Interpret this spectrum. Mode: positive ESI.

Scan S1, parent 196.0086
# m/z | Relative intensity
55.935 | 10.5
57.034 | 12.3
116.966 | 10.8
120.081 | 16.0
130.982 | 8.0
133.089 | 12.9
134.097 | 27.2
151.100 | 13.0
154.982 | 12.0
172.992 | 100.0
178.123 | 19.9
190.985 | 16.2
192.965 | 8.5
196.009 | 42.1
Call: Likely inorganic or metal-containing ion. A better scan would help confirm this. Observed at 1.8 min.

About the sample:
Species: Pleurocapsa sp. PCC 7327
MS platform: Q Exactive HF
Study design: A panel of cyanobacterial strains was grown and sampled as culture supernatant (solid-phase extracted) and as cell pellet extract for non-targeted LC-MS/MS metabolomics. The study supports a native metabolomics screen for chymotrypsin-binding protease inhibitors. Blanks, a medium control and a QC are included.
Extract: methanol-water (4:1)
Material: cell pellet
Method: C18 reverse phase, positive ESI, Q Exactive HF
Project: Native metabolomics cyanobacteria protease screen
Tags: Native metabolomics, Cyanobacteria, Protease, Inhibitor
